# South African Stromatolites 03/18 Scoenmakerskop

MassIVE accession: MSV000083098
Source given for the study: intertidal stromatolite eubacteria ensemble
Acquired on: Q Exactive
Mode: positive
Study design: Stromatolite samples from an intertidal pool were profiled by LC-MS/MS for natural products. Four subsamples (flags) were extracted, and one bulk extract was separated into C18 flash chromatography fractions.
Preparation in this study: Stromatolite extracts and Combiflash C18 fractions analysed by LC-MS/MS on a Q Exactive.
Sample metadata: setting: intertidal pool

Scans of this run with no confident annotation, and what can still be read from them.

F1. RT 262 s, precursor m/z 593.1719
121.0285	43	C7H5O2+
385.1335	20	C27H17N2O+
477.1607	47	C33H21N2O2+
488.1527	18	C34H20N2O2+•
505.1550	68	C34H21N2O3+ (loss of C3H4O3)
506.1622	43
533.1483	49	C35H21N2O4+ (loss of C2H4O2)
534.1566	26	C35H22N2O4+•
565.1734	21
593.1717	100	precursor
Call: Ion formula probably C37H25N2O6+. A better scan would help confirm this. (p = 0.76)

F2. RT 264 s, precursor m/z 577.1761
490.1677	11	C34H22N2O2+•
506.1631	3
517.1544	9	C35H21N2O3+ (loss of C2H4O2)
518.1627	12	C35H22N2O3+•
533.1479	5
534.1576	100	C35H22N2O4+•
545.1504	9	C36H21N2O4+ (loss of CH4O)
546.1573	19	C36H22N2O4+•
549.1808	62	C36H25N2O4+ (loss of CO)
577.1758	62	precursor
Call: Ion formula probably C37H25N2O5+. This ion alone may not settle the call. (p = 0.73)

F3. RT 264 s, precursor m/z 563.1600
385.1341	16	C27H17N2O+
389.1301	8	C26H17N2O2+
417.1240	8	C27H17N2O3+
491.1749	15	C34H23N2O2+ (loss of C2O3)
507.1682	31
517.1569	12	C35H21N2O3+ (loss of CH2O2)
519.1710	10	C35H23N2O3+ (loss of CO2)
535.1653	81	C35H23N2O4+ (loss of CO)
545.1483	12	C36H21N2O4+ (loss of H2O)
563.1608	100	precursor
Call: Ion formula probably C36H23N2O5+. (p = 0.62)

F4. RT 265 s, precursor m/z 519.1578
226.0499	7	C13H8NO3+
292.0972	10	C18H14NO3+
320.0920	21	C19H14NO4+
388.1205	9
417.1248	10	C27H17N2O3+
427.1071	17	C28H15N2O3+ (loss of C3H8O3)
431.1395	21	C28H19N2O3+ (loss of C3H4O3)
443.1014	25	C28H15N2O4+ (loss of C3H8O2)
444.1110	100	C28H16N2O4+•
459.1347	74	C29H19N2O4+ (loss of C2H4O2)
Call: Ion formula probably C31H23N2O6+. (p = 0.68).
Possible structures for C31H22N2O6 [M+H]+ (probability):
COC(=O)C(=Cc1ccc(O)cc1)c1[nH]c2ccccc2c1C1=C(C(=O)OC)c2c([nH]c3ccccc23)C1=O, p=0.18
other, p=0.82

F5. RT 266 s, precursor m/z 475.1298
359.1179	7	C25H15N2O+
387.1132	22	C26H15N2O2+ (loss of C3H4O3)
398.1057	5
415.1080	100	C27H15N2O3+ (loss of C2H4O2)
416.1162	9
419.1400	6	C27H19N2O3+ (loss of C2O2)
432.1112	5
443.1024	16	C28H15N2O4+ (loss of CH4O)
447.1339	31	C28H19N2O4+ (loss of CO)
475.1292	63	precursor
Call: Ion formula probably C29H19N2O5+. This ion alone may not settle the call. (p = 0.54)

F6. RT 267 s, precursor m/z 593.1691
121.0285	28	C7H5O2+
505.1553	58	C34H21N2O3+ (loss of C3H4O3)
506.1644	32	C34H22N2O3+•
516.1465	32	C32H22NO6+ (loss of C5H3N)
517.1564	53	C35H21N2O3+ (loss of C2H4O3)
533.1500	100	C35H21N2O4+ (loss of C2H4O2)
534.1572	54	C35H22N2O4+•
561.1448	62	C36H21N2O5+ (loss of CH4O)
565.1767	73	C36H25N2O5+ (loss of CO)
593.1705	66	precursor
Call: Ion formula probably C37H25N2O6+. A better scan would help confirm this. (p = 0.74)

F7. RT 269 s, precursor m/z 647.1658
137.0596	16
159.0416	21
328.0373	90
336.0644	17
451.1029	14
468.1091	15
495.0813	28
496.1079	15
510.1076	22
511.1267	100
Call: No formula scored well. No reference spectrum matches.

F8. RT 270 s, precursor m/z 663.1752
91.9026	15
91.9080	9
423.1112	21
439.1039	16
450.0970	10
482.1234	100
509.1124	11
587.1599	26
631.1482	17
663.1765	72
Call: Neutral losses: CH4O to 631.1482. Tentative formulas, best first: C31H35O14S+ (87% of fragment height). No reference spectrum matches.

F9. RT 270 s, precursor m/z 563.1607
385.1326	17	C27H17N2O+
417.1229	12	C27H17N2O3+
489.1596	9	C34H21N2O2+ (loss of C2H2O3)
491.1763	11	C34H23N2O2+ (loss of C2O3)
507.1692	27	C34H23N2O3+ (loss of C2O2)
517.1537	15	C35H21N2O3+ (loss of CH2O2)
519.1691	11	C35H23N2O3+ (loss of CO2)
535.1648	97	C35H23N2O4+ (loss of CO)
545.1498	14	C36H21N2O4+ (loss of H2O)
563.1609	100	precursor
Call: Ion formula probably C36H23N2O5+. (p = 0.62)

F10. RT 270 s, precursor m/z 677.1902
91.9061	3
133.1002	2
202.2342	2
540.1290	100	C31H21N2NaO6+•
540.2118	5
541.1293	3
543.2628	3
601.2245	2
645.1653	15	C38H26N2NaO7+ (loss of CH4O)
677.1898	65	precursor
Call: Ion formula probably C39H30N2NaO8+. This ion alone may not settle the call. (p = 0.87)

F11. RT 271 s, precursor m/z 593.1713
121.0285	13	C7H5O2+
314.0812	79	C20H12NO3+
477.1581	9
505.1544	23	C34H21N2O3+ (loss of C3H4O3)
506.1619	17
533.1501	28	C35H21N2O4+ (loss of C2H4O2)
534.1564	24	C35H22N2O4+•
550.1524	15	C35H22N2O5+•
565.1724	23
593.1720	100	precursor
Call: Ion formula probably C37H25N2O6+. A better scan would help confirm this. (p = 0.75)

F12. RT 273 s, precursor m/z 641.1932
137.0598	75	C8H9O2+
361.1337	15	C25H17N2O+
371.1183	7	C26H15N2O+
387.1119	6	C26H15N2O2+
388.1201	8
389.1287	45	C26H17N2O2+
416.1165	13	C27H16N2O3+•
417.1237	100	C27H17N2O3+
473.1128	5	C29H17N2O5+
549.1437	5	C35H21N2O5+ (loss of C3H8O3)
Call: Ion formula probably C38H29N2O8+. (p = 0.67)

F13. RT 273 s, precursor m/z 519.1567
372.1254	13	C26H16N2O+•
399.1123	22	C27H15N2O2+
416.1172	47	C27H16N2O3+•
427.1087	23	C28H15N2O3+ (loss of C3H8O3)
428.1146	12	C25H18NO6+ (loss of C6H5N)
431.1391	15	C28H19N2O3+ (loss of C3H4O3)
443.1013	18
444.1101	69	C28H16N2O4+•
459.1346	100	C29H19N2O4+ (loss of C2H4O2)
487.1286	14	C30H19N2O5+ (loss of CH4O)
Call: [M+H]+ of C31H22N2O6; a weak lead is COC(=O)C(=Cc1ccc(O)cc1)c1[nH]c2ccccc2c1C1=C(C(=O)OC)c2c([nH]c3ccccc23)C1=O or something close to it. Class: Cinnamic acids and derivatives. (p = 0.51).
Possible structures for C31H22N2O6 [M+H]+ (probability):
COC(=O)C(=Cc1ccc(O)cc1)c1[nH]c2ccccc2c1C1=C(C(=O)OC)c2c([nH]c3ccccc23)C1=O, p=0.35
COC(=O)C(=Cc1ccc(O)c(OC)c1)c1[nH]c2ccccc2c1C1=C(C=O)c2c([nH]c3ccccc23)C1=O (in silico), p=0.04
other, p=0.61

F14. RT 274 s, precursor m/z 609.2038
137.0598	92	C8H9O2+
160.0760	13	C10H10NO+
385.1349	20	C27H17N2O+
413.1289	33	C28H17N2O2+
417.1239	16	C27H17N2O3+
441.1240	100	C29H17N2O3+
473.1496	78	C30H21N2O4+
490.1692	16	C34H22N2O2+•
545.1496	13	C36H21N2O4+ (loss of C2H8O2)
549.1821	30	C36H25N2O4+ (loss of C2H4O2)
Call: [M+H]+ of C38H28N2O6; a weak lead is COC(c1ccc(O)cc1)C1(OC)C(=O)C(=C2C(=O)C(=Cc3ccc(O)cc3)c3[nH]c4ccccc4c32)c2c1[nH]c1ccccc21 or something close to it. (p = 0.51).
Possible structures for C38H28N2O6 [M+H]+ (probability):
COC(c1ccc(O)cc1)C1(OC)C(=O)C(=C2C(=O)C(=Cc3ccc(O)cc3)c3[nH]c4ccccc4c32)c2c1[nH]c1ccccc21, p=0.41
other, p=0.59

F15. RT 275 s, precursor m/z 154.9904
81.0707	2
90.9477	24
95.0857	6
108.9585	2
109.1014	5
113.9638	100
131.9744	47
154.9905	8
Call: Reads as iron adduct ion (FeC4H7N2O+). (p = 0.92)

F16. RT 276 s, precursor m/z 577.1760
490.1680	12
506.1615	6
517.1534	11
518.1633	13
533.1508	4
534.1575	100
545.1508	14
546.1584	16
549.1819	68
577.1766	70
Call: Neutral losses: CO to 549.1819, CH4O to 545.1508, C2H4O2 to 517.1534. No formula scored well. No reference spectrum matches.

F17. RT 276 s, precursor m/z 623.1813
121.0285	36	C7H5O2+
137.0597	100	C8H9O2+
357.1236	38	C22H17N2O3+
475.1448	87	C33H19N2O2+
476.1531	36	C33H20N2O2+•
503.1393	87	C34H19N2O3+
531.1342	93	C35H19N2O4+ (loss of C3H8O3)
563.1604	86	C36H23N2O5+ (loss of C2H4O2)
591.1552	50	C37H23N2O6+ (loss of CH4O)
623.1831	66	precursor
Call: Ion formula probably C38H27N2O7+. (p = 0.63)

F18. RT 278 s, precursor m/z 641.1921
137.0599	100	C8H9O2+
389.1292	76	C26H17N2O2+
401.1291	13	C27H17N2O2+
416.1162	33	C27H16N2O3+•
417.1239	82	C27H17N2O3+
419.1404	27	C27H19N2O3+
449.1529	13	C33H21O2+
475.1290	15	C29H19N2O5+
521.1490	12	C34H21N2O4+
581.1712	13	C36H25N2O6+ (loss of C2H4O2)
Call: Ion formula probably C38H29N2O8+. (p = 0.67)

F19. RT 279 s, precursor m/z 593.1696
415.1078	61	C27H15N2O3+
477.1603	16	C33H21N2O2+
505.1538	18	C34H21N2O3+ (loss of C3H4O3)
533.1497	59	C35H21N2O4+ (loss of C2H4O2)
545.1517	14	C36H21N2O4+ (loss of CH4O2)
546.1579	100	C36H22N2O4+•
547.1646	13	C36H23N2O4+ (loss of CH2O2)
561.1454	30	C36H21N2O5+ (loss of CH4O)
565.1779	12	C36H25N2O5+ (loss of CO)
593.1716	55	precursor
Call: Ion formula probably C37H25N2O6+. A better scan would help confirm this. (p = 0.72)

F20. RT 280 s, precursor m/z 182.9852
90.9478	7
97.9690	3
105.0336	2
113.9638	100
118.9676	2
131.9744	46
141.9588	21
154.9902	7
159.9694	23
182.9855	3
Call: Reads as inorganic or metal-containing ion. (p = 0.80)

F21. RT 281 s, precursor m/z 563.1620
119.0493	27	C8H7O+
385.1332	13	C27H17N2O+
429.1237	8	C28H17N2O3+
457.1157	20
507.1703	20	C34H23N2O3+ (loss of C2O2)
516.1331	8
531.1575	12
535.1663	49	C35H23N2O4+ (loss of CO)
545.1504	15	C36H21N2O4+ (loss of H2O)
563.1633	100	precursor
Call: Ion formula probably C36H23N2O5+. (p = 0.62)

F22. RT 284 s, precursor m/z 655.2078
137.0598	100	C8H9O2+
372.1266	13	C26H16N2O+•
388.1209	21	C26H16N2O2+•
403.1441	18	C27H19N2O2+
416.1161	26	C27H16N2O3+•
417.1238	24	C27H17N2O3+
431.1393	95	C28H19N2O3+
432.1472	20	C28H20N2O3+•
459.1350	18	C29H19N2O4+
519.1552	28	C31H23N2O6+
Call: Ion formula probably C39H31N2O8+. (p = 0.57)

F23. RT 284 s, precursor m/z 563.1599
361.1338	7	C25H17N2O+
385.1344	13	C27H17N2O+
389.1299	14	C26H17N2O2+
429.1232	7	C28H17N2O3+
491.1738	10
507.1712	22	C34H23N2O3+ (loss of C2O2)
517.1531	14
535.1660	73	C35H23N2O4+ (loss of CO)
545.1483	10	C36H21N2O4+ (loss of H2O)
563.1602	100	precursor
Call: Ion formula probably C36H23N2O5+. (p = 0.62)

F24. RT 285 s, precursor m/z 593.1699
137.0600	27	C8H9O2+
415.1084	74	C27H15N2O3+
477.1600	30	C33H21N2O2+
505.1541	44	C34H21N2O3+ (loss of C3H4O3)
533.1490	100	C35H21N2O4+ (loss of C2H4O2)
534.1582	28	C35H22N2O4+•
546.1573	33	C36H22N2O4+•
561.1442	66	C36H21N2O5+ (loss of CH4O)
565.1752	49	C36H25N2O5+ (loss of CO)
593.1735	27	precursor
Call: Ion formula probably C37H25N2O6+. (p = 0.77)

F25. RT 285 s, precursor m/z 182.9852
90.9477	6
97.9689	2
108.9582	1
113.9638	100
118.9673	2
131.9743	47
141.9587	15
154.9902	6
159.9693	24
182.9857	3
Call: Reads as inorganic or metal-containing ion. (p = 0.80)

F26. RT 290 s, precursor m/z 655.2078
137.0598	100	C8H9O2+
274.0857	6	C18H12NO2+
388.1209	25	C26H16N2O2+•
403.1447	14	C27H19N2O2+
416.1131	6	C24H18NO6+
417.1241	18	C27H17N2O3+
431.1396	85	C28H19N2O3+
432.1491	19
459.1335	9	C29H19N2O4+
519.1553	25	C31H23N2O6+
Call: Ion formula probably C39H31N2O8+. (p = 0.57)

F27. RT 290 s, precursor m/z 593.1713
387.1146	15	C26H15N2O2+
415.1080	100	C27H15N2O3+
429.1250	15	C28H17N2O3+
477.1590	14	C33H21N2O2+
505.1557	24	C34H21N2O3+ (loss of C3H4O3)
533.1498	99	C35H21N2O4+ (loss of C2H4O2)
534.1570	18	C35H22N2O4+•
561.1448	63	C36H21N2O5+ (loss of CH4O)
565.1764	32	C36H25N2O5+ (loss of CO)
593.1718	39	precursor
Call: Ion formula probably C37H25N2O6+. (p = 0.77)

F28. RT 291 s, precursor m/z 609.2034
137.0596	5	C8H9O2+
490.1670	12	C31H24NO5+
517.1572	12	C35H21N2O3+ (loss of C3H8O3)
518.1633	10
534.1580	100	C35H22N2O4+•
545.1501	7	C36H21N2O4+ (loss of C2H8O2)
546.1608	16
549.1811	67	C36H25N2O4+ (loss of C2H4O2)
577.1762	67	C37H25N2O5+ (loss of CH4O)
609.2026	52	precursor
Call: [M+H]+ of C38H28N2O6; best candidate, uncertain: COC(c1ccc(O)cc1)C1(OC)C(=O)C(=C2C(=O)C(=Cc3ccc(O)cc3)c3[nH]c4ccccc4c32)c2c1[nH]c1ccccc21. Class: Indoles and derivatives. (p = 0.67).
Possible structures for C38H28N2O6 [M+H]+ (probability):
COC(c1ccc(O)cc1)C1(OC)C(=O)C(=C2C(=O)C(=Cc3ccc(O)cc3)c3[nH]c4ccccc4c32)c2c1[nH]c1ccccc21, p=0.67
other, p=0.33

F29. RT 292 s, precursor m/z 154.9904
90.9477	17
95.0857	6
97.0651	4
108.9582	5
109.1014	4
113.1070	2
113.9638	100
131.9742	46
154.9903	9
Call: Reads as iron adduct ion (FeC4H7N2O+). (p = 0.92)

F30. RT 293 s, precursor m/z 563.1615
154.0282	3
173.0239	13
191.0340	5	C10H7O4+
232.0759	6	C16H10NO+
318.0763	99	C19H12NO4+
346.0717	4	C20H12NO5+
517.1538	4
535.1666	6	C35H23N2O4+ (loss of CO)
545.1500	57	C36H21N2O4+ (loss of H2O)
563.1605	100	precursor
Call: Ion formula probably C36H23N2O5+. (p = 0.57)

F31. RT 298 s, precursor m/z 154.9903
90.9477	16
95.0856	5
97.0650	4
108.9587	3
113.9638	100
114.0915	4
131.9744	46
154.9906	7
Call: Reads as iron adduct ion (FeC4H7N2O+). (p = 0.92)

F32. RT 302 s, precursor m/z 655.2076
137.0598	100	C8H9O2+
388.1214	18	C26H16N2O2+•
399.1160	11
403.1433	12	C27H19N2O2+
416.1175	25	C27H16N2O3+•
417.1251	21	C27H17N2O3+
431.1391	85	C28H19N2O3+
432.1484	22	C28H20N2O3+•
459.1346	18	C29H19N2O4+
519.1559	37	C31H23N2O6+
Call: Ion formula probably C39H31N2O8+. (p = 0.57)

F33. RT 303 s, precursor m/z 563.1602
154.0291	3
173.0230	11
191.0339	6	C10H7O4+
232.0765	5	C16H10NO+
318.0765	100	C19H12NO4+
346.0729	2
371.1179	3
535.1659	4	C35H23N2O4+ (loss of CO)
545.1500	47	C36H21N2O4+ (loss of H2O)
563.1605	90	precursor
Call: Ion formula probably C36H23N2O5+. (p = 0.57)

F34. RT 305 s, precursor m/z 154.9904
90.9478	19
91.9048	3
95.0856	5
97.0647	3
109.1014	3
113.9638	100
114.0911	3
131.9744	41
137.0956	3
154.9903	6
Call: Reads as iron adduct ion (FeC4H7N2O+). (p = 0.92)
